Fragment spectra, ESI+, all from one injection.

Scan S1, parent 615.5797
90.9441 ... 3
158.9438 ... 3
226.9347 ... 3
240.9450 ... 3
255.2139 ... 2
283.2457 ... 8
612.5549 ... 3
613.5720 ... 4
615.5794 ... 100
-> Reads as inorganic or metal-containing ion. A better scan would help confirm this. RT = 9.0 min

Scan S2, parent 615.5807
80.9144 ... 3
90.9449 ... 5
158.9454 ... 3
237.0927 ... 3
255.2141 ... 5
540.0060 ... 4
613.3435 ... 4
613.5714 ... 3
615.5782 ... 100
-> Reads as inorganic or metal-containing ion. A better scan would help confirm this. RT = 9.0 min

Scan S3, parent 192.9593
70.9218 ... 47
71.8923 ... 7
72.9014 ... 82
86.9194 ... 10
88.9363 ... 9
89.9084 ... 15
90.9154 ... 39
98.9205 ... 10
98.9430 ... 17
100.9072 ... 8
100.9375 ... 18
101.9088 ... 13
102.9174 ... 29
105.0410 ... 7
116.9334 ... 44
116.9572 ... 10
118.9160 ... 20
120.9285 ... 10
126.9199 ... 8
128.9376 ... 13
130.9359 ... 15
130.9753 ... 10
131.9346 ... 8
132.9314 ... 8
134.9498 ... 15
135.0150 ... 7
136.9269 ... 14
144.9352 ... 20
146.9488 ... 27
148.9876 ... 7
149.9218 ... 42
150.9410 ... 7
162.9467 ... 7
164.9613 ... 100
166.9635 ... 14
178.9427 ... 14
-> Reads as inorganic or metal-containing ion. RT = 9.5 min

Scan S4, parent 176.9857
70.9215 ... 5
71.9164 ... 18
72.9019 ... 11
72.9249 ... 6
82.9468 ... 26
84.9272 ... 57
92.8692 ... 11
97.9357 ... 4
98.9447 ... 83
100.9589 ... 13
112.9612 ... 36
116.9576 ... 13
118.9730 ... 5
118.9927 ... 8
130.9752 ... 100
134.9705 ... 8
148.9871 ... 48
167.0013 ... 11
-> Reads as inorganic or metal-containing ion. RT = 9.5 min

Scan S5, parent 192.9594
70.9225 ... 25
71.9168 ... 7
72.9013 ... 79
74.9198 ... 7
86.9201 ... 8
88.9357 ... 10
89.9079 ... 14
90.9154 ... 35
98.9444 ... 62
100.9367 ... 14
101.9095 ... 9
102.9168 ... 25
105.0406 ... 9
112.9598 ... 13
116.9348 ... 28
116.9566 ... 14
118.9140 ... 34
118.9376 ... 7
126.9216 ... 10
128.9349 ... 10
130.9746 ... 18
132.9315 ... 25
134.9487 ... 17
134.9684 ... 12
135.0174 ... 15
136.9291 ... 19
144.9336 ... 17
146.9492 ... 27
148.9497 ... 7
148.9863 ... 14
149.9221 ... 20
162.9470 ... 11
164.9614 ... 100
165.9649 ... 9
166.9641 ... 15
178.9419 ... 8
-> Reads as inorganic or metal-containing ion. RT = 9.5 min

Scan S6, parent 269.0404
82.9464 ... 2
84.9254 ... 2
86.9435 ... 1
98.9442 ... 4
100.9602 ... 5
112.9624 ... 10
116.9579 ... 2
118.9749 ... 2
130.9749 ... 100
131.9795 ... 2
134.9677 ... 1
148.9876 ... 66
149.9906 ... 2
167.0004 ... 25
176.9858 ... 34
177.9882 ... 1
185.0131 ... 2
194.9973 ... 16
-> Reads as inorganic or metal-containing ion. RT = 9.5 min

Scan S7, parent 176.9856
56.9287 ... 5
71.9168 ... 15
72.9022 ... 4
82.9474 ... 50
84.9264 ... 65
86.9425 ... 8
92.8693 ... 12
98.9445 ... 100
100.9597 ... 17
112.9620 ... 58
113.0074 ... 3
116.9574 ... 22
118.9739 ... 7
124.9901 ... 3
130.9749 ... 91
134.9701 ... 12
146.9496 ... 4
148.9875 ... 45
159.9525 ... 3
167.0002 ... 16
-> Reads as inorganic or metal-containing ion. RT = 9.5 min

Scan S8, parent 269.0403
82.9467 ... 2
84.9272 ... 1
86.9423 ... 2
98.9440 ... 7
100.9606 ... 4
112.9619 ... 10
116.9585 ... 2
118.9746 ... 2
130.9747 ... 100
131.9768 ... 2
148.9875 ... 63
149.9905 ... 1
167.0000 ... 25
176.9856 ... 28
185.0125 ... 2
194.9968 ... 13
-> Reads as inorganic or metal-containing ion. RT = 9.5 min

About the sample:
Organism: Micrococcus sp.
MS platform: impact HD
Material: culture extract of skin isolate
Setting: human skin isolate
Extract: SPE HLB, 100% MeOH elution
Medium: TSB
Title: Human Skin Microbiome Isolates
Keywords: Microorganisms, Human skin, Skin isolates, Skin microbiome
